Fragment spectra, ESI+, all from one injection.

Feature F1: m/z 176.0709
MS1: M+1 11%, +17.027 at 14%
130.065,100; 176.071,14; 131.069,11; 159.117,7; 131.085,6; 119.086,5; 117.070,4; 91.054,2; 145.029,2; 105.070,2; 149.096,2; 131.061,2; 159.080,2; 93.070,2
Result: [M+H]+ of C10H9NO2, probably Indole-3-acetic acid, O=C(O)Cc1c[nH]c2ccccc12. RT 379 s. CE 35.
Peak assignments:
- 117.070 C9H9+ (loss of CHNO2)
- 130.065 C9H8N+ indolylmethyl (quinolinium)
- 176.071 C10H10NO2+ precursor
Possible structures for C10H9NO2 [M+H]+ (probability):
- Indole-3-acetic acid, O=C(O)Cc1c[nH]c2ccccc12, p=74%
- other, p=26%

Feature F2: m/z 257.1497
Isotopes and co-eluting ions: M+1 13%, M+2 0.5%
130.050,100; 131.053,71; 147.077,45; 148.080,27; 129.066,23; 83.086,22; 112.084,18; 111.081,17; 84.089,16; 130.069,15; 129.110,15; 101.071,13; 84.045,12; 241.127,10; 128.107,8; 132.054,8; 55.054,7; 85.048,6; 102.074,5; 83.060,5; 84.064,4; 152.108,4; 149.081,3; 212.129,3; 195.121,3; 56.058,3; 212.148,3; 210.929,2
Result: Ion C12H21N2O4+, likely [M+H]+ of C12H20N2O4; structure open. Class: Carboxylic acids and derivatives. RT 379 s. CE 35.
Peak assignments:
- 55.054 C4H7+
- 83.060 C4H7N2+
- 83.086 C6H11+
- 84.045 C4H6NO+
- 101.071 C4H9N2O+
- 111.081 C7H11O+
- 128.107 C7H14NO+
- 129.066 C5H9N2O2+
- 130.050 C5H8NO3+
- 147.077 C5H11N2O3+
Possible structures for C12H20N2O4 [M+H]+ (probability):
- 5-amino-2-(hept-2-enoylamino)-5-oxopentanoic acid, CCCCC=CC(=O)NC(CCC(N)=O)C(=O)O (in silico), p=12%
- N(2)-[(2E)-3-methylhex-2-enoyl]-glutamine, CCCC(C)=CC(=O)NC(CCC(N)=O)C(=O)O, p=8%
- other, p=80%

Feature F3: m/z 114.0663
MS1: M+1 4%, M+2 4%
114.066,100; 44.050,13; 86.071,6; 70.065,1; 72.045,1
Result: Ion C4H8N3O+, likely [M+H]+ of C4H7N3O; structure open. RT 379 s. CE 35.
Peak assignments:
- 44.050 C2H6N+ (loss of C2H2N2O)
- 72.045 C3H6NO+ (loss of CH2N2)
- 86.071 C3H8N3+ (loss of CO)
- 114.066 C4H8N3O+ precursor
Possible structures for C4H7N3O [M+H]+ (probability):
- Creatinine, Cn1cc(O)nc1N, p=35%
- other, p=65%

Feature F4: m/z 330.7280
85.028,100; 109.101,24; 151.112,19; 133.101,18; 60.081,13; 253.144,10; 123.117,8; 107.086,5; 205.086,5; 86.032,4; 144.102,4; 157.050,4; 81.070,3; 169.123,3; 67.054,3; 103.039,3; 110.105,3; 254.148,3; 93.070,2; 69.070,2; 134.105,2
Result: Small ions: 123.117 C9H15+, 109.101 C8H13+, 107.086 C8H11+, 85.028 C4H5O2+, 60.081 C3H10N+. Possible markers: 85.028 (the acylcarnitine marker). RT 380 s. CE 35.

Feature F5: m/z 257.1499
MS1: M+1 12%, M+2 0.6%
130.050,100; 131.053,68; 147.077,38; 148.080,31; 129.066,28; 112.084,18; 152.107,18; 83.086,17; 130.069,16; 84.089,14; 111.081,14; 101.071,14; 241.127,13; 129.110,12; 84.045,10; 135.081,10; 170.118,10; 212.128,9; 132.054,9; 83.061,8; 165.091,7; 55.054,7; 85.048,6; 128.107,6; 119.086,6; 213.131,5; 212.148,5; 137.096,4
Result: Ion C12H21N2O4+, likely [M+H]+ of C12H20N2O4; structure open. RT 380 s. CE 35.
Peak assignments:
- 55.054 C4H7+
- 83.061 C4H7N2+
- 83.086 C6H11+
- 84.045 C4H6NO+
- 101.071 C4H9N2O+
- 111.081 C7H11O+
- 119.086 C9H11+
- 128.107 C7H14NO+
- 129.066 C5H9N2O2+
- 130.050 C5H8NO3+
- 135.081 C9H11O+
- 137.096 C9H13O+
- 147.077 C5H11N2O3+
- 152.107 C9H14NO+
- 165.091 C10H13O2+ (loss of C2H8N2O2)
- 170.118 C9H16NO2+ (loss of C3H5NO2)
- 212.128 C11H18NO3+ (loss of CH3NO)
Possible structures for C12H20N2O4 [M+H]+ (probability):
- 5-amino-2-(hept-2-enoylamino)-5-oxopentanoic acid, CCCCC=CC(=O)NC(CCC(N)=O)C(=O)O (in silico), p=12%
- N(2)-[(2E)-3-methylhex-2-enoyl]-glutamine, CCCC(C)=CC(=O)NC(CCC(N)=O)C(=O)O, p=8%
- other, p=80%

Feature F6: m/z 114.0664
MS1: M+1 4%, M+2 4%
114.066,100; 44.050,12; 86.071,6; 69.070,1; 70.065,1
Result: Ion C4H8N3O+, likely [M+H]+ of C4H7N3O; structure open. RT 380 s. CE 35.
Peak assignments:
- 44.050 C2H6N+ (loss of C2H2N2O)
- 86.071 C3H8N3+ (loss of CO)
- 114.066 C4H8N3O+ precursor
Possible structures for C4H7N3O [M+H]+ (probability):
- Creatinine, Cn1cc(O)nc1N, p=20%
- other, p=80%

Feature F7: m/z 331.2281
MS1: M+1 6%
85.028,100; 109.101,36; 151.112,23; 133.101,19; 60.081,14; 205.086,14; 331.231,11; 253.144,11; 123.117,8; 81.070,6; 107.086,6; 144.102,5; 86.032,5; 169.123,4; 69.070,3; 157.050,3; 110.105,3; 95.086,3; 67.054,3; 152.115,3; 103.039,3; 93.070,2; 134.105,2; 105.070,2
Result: Small ions: 151.112 C10H15O+, 133.101 C10H13+, 123.117 C9H15+, 109.101 C8H13+, 107.086 C8H11+, 85.028 C4H5O2+, 81.070 C6H9+, 60.081 C3H10N+. Possible markers: 85.028 (the acylcarnitine marker). RT 380 s. CE 35.

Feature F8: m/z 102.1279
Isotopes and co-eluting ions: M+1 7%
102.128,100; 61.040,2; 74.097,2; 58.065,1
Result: Ion C6H16N+, likely [M+H]+ of C6H15N; structure open. Class: Organonitrogen compounds. RT 380 s. CE 35.
Peak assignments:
- 58.065 C3H8N+ (loss of C3H8)
- 74.097 C4H12N+ (loss of C2H4)
- 102.128 C6H16N+ precursor
Possible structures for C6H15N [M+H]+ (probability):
- Triethylamine, CCN(CC)CC, p=41%
- hexylamine, CCCCCCN, p=12%
- other, p=47%

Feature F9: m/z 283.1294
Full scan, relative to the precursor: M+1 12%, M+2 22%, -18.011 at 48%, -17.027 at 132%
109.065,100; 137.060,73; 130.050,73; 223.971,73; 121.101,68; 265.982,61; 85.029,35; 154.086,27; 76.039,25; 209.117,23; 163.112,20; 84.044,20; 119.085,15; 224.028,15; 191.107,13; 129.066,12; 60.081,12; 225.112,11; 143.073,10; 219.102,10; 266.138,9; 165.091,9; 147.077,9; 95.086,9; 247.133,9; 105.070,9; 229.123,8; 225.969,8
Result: Ion C13H19N2O5+, likely [M+H]+ of C13H18N2O5; structure open. Class: Carboxylic acids and derivatives. RT 381 s. CE 35.
Peak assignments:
- 60.081 C3H10N+
- 76.039 C2H6NO2+
- 84.044 C4H6NO+
- 85.029 C4H5O2+
- 95.086 C7H11+
- 105.070 C8H9+
- 109.065 C7H9O+
- 119.085 C9H11+
- 121.101 C9H13+
- 129.066 C5H9N2O2+
- 130.050 C5H8NO3+
- 137.060 C8H9O2+
- 143.073 C10H9N+•
- 147.077 C5H11N2O3+
- 154.086 C8H12NO2+
- 163.112 C11H15O+
- 165.091 C10H13O2+
- 191.107 C12H15O2+ (loss of CH4N2O3)
- 209.117 C12H17O3+ (loss of CH2N2O2)
- 225.112 C12H17O4+ (loss of CH2N2O)

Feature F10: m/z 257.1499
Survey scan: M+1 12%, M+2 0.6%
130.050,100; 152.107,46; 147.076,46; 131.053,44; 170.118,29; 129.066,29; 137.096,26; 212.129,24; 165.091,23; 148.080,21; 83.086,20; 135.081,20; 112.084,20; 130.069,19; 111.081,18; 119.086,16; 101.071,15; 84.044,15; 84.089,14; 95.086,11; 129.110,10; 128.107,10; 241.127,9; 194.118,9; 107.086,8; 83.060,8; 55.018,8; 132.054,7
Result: Ion C12H21N2O4+, likely [M+H]+ of C12H20N2O4; structure open. RT 381 s. CE 35.
Peak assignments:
- 55.018 C3H3O+
- 83.060 C4H7N2+
- 83.086 C6H11+
- 84.044 C4H6NO+
- 95.086 C7H11+
- 101.071 C4H9N2O+
- 107.086 C8H11+
- 111.081 C7H11O+
- 119.086 C9H11+
- 128.107 C7H14NO+
- 129.066 C5H9N2O2+
- 130.050 C5H8NO3+
- 135.081 C9H11O+
- 137.096 C9H13O+
- 147.076 C5H11N2O3+
- 152.107 C9H14NO+
- 165.091 C10H13O2+ (loss of C2H8N2O2)
- 170.118 C9H16NO2+ (loss of C3H5NO2)
- 194.118 C11H16NO2+ (loss of CH5NO2)
- 212.129 C11H18NO3+ (loss of CH3NO)
Possible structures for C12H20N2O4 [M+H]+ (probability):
- 5-amino-2-(hept-2-enoylamino)-5-oxopentanoic acid, CCCCC=CC(=O)NC(CCC(N)=O)C(=O)O (in silico), p=12%
- N(2)-[(2E)-3-methylhex-2-enoyl]-glutamine, CCCC(C)=CC(=O)NC(CCC(N)=O)C(=O)O, p=8%
- other, p=80%

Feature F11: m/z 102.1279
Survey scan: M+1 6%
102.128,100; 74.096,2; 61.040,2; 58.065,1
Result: Ion C6H16N+, likely [M+H]+ of C6H15N; structure open. RT 381 s. CE 35.
Peak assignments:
- 58.065 C3H8N+ (loss of C3H8)
- 74.096 C4H12N+ (loss of C2H4)
- 102.128 C6H16N+ precursor
Possible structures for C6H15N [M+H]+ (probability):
- Triethylamine, CCN(CC)CC, p=42%
- hexylamine, CCCCCCN, p=13%
- other, p=45%

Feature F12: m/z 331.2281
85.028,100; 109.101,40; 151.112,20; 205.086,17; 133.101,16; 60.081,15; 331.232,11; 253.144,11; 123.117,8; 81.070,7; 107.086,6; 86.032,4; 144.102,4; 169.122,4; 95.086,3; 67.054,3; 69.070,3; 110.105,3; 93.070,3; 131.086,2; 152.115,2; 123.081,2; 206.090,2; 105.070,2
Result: Small ions: 151.112 C10H15O+, 133.101 C10H13+, 123.117 C9H15+, 109.101 C8H13+, 107.086 C8H11+, 85.028 C4H5O2+, 81.070 C6H9+, 60.081 C3H10N+. Possible markers: 85.028 (the acylcarnitine marker). RT 382 s. CE 35.

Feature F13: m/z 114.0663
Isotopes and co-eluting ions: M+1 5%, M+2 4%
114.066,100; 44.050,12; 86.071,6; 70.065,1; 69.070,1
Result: Ion C4H8N3O+, likely [M+H]+ of C4H7N3O; structure open. RT 382 s. CE 35.
Peak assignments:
- 44.050 C2H6N+ (loss of C2H2N2O)
- 86.071 C3H8N3+ (loss of CO)
- 114.066 C4H8N3O+ precursor
Possible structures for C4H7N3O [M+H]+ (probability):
- Creatinine, Cn1cc(O)nc1N, p=14%
- other, p=86%

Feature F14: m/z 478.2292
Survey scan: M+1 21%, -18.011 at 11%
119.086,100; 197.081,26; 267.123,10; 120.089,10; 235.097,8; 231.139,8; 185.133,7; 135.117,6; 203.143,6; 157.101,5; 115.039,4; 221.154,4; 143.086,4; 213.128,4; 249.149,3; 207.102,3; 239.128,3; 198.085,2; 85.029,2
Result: Tentative composition C21H36NO11+. RT 382 s. CE 35.
Peak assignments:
- 115.039 C5H7O3+
- 119.086 C9H11+
- 135.117 C10H15+
- 157.101 C12H13+
- 185.133 C14H17+
- 197.081 C10H13O4+
- 203.143 C14H19O+
- 231.139 C15H19O2+
- 235.097 C13H15O4+
- 267.123 C14H19O5+

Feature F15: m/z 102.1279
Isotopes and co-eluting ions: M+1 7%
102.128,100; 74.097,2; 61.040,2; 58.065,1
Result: Ion C6H16N+, likely [M+H]+ of C6H15N; structure open. Class: Organonitrogen compounds. RT 382 s. CE 35.
Peak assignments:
- 58.065 C3H8N+ (loss of C3H8)
- 74.097 C4H12N+ (loss of C2H4)
- 102.128 C6H16N+ precursor
Possible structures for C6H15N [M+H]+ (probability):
- Triethylamine, CCN(CC)CC, p=49%
- hexylamine, CCCCCCN, p=13%
- other, p=38%

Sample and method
Mass spectrometer: Thermo Orbitrap Exploris 480
Sample: run type: pooled QC; material: Urine; chromatography: Reversed phase; ACQUITY UPLC HSS C18 (100 x 2.1mm,1.8um)
Study: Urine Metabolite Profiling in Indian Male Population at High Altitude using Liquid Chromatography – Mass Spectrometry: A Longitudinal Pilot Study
